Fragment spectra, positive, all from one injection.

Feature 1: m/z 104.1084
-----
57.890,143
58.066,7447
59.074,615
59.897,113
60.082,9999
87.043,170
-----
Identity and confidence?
Mass differences fit C2H6O to 58.066. By mass alone: 60.082 C3H10N+. tR 21 s.

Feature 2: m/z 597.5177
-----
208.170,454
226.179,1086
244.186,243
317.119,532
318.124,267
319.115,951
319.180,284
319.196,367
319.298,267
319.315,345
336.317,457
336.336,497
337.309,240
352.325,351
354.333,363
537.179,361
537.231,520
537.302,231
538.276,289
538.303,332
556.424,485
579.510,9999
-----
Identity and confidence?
Ranked ion formulas (unconfirmed): C35H69N2O5+ (score 0.74, explains 46%). Top candidate: [M+H]+ of C35H68N2O5. If C35H69N2O5+: main product ions: 579.510 C35H67N2O4+, 226.179 C13H24NO2+, 208.170 C13H22NO+. tR 139 s.

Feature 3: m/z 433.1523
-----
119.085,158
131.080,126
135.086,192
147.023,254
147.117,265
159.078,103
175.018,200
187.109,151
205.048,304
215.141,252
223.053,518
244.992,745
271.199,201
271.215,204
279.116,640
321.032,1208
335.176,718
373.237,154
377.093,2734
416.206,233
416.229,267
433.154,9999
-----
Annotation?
Mass differences fit H3PO4 to 335.176. By mass alone: 147.117 C11H15+, 119.085 C9H11+. tR 130 s.

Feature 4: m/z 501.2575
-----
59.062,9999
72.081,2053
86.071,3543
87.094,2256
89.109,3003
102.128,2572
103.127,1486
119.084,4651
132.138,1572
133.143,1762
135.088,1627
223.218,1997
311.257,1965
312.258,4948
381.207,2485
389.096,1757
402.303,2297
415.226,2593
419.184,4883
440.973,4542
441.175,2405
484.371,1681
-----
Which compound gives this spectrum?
By mass alone: 132.138 C7H18NO+, 102.128 C6H16N+, 72.081 C4H10N+. tR 52 s.

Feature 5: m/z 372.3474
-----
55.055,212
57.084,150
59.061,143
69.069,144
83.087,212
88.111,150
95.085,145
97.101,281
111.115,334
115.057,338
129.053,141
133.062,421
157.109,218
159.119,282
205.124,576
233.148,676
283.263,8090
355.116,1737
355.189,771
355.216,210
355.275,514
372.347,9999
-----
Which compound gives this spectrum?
[M]+ of C22H46NO3; a weak lead is 2-hexadecanoyloxyethyl-(2-hydroxyethyl)-dimethylazanium, CCCCCCCCCCCCCCCC(=O)OCC[N+](C)(C)CCO or something close to it. This scan alone may not settle the call. (p = 0.60). tR 107 s.
Candidates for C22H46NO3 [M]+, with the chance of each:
- 2-hexadecanoyloxyethyl-(2-hydroxyethyl)-dimethylazanium, CCCCCCCCCCCCCCCC(=O)OCC[N+](C)(C)CCO, p=0.60
- something else, p=0.40
Peaks:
- 372.347 precursor
- 283.263 C18H35O2+ (C4H11NO lost)

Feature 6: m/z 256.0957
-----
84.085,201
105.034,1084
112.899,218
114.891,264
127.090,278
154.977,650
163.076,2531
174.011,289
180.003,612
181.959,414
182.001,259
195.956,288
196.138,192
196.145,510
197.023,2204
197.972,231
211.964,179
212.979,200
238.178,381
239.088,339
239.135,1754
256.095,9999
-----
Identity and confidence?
Mass differences fit C3H9N to 197.023. tR 27 s.

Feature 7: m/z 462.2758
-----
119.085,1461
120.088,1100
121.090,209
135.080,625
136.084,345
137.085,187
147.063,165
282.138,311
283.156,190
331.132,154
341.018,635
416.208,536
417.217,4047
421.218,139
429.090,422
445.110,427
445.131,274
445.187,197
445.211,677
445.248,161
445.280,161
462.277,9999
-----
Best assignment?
Mass differences fit C2H7N to 417.217. By mass alone: 119.085 C9H11+. tR 46 s.

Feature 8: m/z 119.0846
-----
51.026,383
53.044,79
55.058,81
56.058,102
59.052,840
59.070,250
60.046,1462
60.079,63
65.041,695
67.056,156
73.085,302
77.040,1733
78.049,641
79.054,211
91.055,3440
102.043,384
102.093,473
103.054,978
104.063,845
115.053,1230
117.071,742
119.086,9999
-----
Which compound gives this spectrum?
By mass alone: 103.054 C8H7+, 91.055 C7H7+. Often a marker: 91.055 (benzyl or tropylium); isomers are possible. tR 47 s.

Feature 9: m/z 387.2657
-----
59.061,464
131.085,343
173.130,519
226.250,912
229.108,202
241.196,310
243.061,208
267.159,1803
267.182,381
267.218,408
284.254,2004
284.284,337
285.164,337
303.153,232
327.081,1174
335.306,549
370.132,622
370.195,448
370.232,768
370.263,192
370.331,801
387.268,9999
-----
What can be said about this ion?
By mass alone: 131.085 C10H11+, 59.061 C2H7N2+. tR 86 s.

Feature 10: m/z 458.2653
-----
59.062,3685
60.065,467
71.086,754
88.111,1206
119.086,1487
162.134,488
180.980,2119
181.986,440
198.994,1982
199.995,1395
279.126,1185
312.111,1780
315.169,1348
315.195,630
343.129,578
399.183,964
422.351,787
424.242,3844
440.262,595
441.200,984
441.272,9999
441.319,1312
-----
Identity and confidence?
By mass alone: 119.086 C9H11+, 71.086 C5H11+. tR 59 s.

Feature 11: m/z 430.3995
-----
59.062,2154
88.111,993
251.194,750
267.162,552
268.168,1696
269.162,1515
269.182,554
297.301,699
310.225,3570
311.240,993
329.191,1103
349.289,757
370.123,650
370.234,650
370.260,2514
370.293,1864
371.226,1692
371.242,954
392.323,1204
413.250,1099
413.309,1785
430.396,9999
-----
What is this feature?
No annotation. tR 92 s.

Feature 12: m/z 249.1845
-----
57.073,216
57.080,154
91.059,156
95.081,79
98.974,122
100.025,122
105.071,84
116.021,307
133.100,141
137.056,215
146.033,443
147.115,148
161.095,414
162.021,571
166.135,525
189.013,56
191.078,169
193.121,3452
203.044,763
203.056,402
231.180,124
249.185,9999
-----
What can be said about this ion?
Best ion formula, uncertain: C16H25O2+. (p = 0.55). tR 63 s.
Candidates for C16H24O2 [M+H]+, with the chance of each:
- 3',5'-Bis(tert-butyl)-4'-hydroxyacetophenone, CC(=O)c1cc(C(C)(C)C)c(O)c(C(C)(C)C)c1, p=0.08
- 4-tert-butyl-3-methoxy-2-(3-methylbut-2-enyl)phenol, COc1c(C(C)(C)C)ccc(O)c1CC=C(C)C, p=0.06
- something else, p=0.86
Peaks:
- 249.185 precursor
- 193.121 C12H17O2+ (C4H8 lost)

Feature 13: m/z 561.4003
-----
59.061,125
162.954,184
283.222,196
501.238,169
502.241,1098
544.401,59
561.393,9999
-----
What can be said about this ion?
Best ion formula, uncertain: C28H58NaO9+. This ion alone may not settle the call. tR 98 s.

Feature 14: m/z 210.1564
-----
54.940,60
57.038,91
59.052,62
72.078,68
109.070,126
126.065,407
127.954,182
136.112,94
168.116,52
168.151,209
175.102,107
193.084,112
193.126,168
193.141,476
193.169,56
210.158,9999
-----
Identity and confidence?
Best ion formula, uncertain: C9H21N3NaO+. This ion alone may not settle the call. tR 32 s.

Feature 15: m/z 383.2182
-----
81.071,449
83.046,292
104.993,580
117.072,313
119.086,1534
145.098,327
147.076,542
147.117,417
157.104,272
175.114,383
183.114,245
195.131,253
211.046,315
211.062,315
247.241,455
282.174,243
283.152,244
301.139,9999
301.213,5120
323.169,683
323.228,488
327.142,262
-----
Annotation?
By mass alone: 147.076 C5H11N2O3+, 119.086 C9H11+. Ranked ion formulas (unconfirmed): C19H31N2O6+ (score 0.14, explains 59%). tR 138 s.

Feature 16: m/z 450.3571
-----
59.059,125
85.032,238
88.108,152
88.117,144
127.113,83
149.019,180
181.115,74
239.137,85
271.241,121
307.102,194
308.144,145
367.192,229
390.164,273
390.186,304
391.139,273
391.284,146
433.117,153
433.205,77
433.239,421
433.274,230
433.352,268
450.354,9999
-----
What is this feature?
Mass differences fit C3H9N to 391.284. By mass alone: 127.113 C8H15O+. tR 102 s.

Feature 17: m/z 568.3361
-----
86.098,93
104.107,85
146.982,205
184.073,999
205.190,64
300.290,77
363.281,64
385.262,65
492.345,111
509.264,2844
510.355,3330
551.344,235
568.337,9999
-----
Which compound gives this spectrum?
Mass differences fit C3H9N to 509.264. Ranked ion formulas (unconfirmed): C28H52NNaO7P+ (score 0.56, explains 86%). Top candidate: [M+Na]+ of C28H52NO7P. If C28H52NNaO7P+: fragment formulas: 509.264 C25H43NaO7P+, 146.982 C2H5NaO4P+. tR 103 s.

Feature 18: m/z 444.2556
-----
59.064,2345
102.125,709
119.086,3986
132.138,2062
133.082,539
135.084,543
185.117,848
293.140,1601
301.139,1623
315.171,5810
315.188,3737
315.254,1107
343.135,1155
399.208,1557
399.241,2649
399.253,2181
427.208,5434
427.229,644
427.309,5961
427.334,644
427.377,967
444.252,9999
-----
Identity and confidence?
Mass differences fit NH3 to 427.229. By mass alone: 132.138 C7H18NO+, 119.086 C9H11+. tR 63 s.

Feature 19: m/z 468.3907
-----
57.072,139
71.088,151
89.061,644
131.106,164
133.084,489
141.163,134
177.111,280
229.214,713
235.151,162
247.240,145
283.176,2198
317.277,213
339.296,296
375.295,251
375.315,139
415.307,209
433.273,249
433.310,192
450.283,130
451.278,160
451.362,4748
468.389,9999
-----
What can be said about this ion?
C24H54NO7+; most likely C24H50O7 as [M+NH4]+. No structure assigned. Likely class: Organooxygen compounds. This scan alone may not settle the call. (p = 0.82). tR 92 s.
Candidates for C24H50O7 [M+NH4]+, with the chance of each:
- Hexaethylene glycol monododecyl ether, CCCCCCCCCCCCOCCOCCOCCOCCOCCOCCO, p=0.36
- CCCCCCCCCCC(C)OCCOCCOCCOCCOCCOCCO (in silico), p=0.03
- CCCCCCCC(CCCC)OCCOCCOCCOCCOCCOCCO, p=0.03
- something else, p=0.58
Peaks:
- 468.389 precursor
- 451.362 C24H51O7+ (NH3 lost)
- 283.176 C12H27O7+

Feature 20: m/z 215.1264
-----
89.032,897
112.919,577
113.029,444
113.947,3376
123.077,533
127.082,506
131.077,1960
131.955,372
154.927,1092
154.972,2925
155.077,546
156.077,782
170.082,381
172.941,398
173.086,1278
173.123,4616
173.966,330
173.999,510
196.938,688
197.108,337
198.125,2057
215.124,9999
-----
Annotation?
No confident match or formula. tR 12 s.

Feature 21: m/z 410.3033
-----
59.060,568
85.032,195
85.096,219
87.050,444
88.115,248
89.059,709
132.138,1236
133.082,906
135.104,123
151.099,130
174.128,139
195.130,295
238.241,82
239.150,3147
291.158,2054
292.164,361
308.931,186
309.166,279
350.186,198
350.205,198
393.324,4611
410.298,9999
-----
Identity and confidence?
By mass alone: 132.138 C7H18NO+, 89.059 C4H9O2+, 59.060 C2H7N2+. Often a marker: 89.059 (polyethylene glycol unit); isomers are possible. tR 82 s.

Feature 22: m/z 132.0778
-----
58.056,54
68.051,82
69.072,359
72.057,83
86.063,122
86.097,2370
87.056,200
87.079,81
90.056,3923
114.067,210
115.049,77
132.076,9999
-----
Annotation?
Likely Creatine, CN(CC(=O)O)C(=N)N (C4H9N3O2, [M+H]+). Likely class: Carboxylic acids and derivatives. (p = 0.88). tR 22 s.
Candidates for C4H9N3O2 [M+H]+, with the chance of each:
- Creatine, CN(CC(=O)O)C(=N)N, p=0.88
- something else, p=0.12
Peaks:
- 132.076 precursor
- 114.067 C4H8N3O+ (H2O lost)
- 90.056 C3H8NO2+ (CH2N2 lost)
- 87.056 C3H7N2O+ (CH3NO lost)

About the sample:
Organism: Homo sapiens
Study design: Lipidomics of HuH-7_Lok liver cell lines with stable overexpression or shRNA knockdown of NAFLD-associated genes such as PNPLA3, GCKR, PPP1R3B and TM6SF2. All cells were loaded with oleate-BSA before collection. The design compares modified lines with vector or non-targeting controls.
Dose: 200 µM oleate for 24 h
Genotype: TM6SF2 knockdown (shRNA)
Treatment: BSA-oleate
Material: HuH-7_Lok liver cell line cells
Medium: delipidated serum DMEM
Strain: HuH-7_Lok
Study: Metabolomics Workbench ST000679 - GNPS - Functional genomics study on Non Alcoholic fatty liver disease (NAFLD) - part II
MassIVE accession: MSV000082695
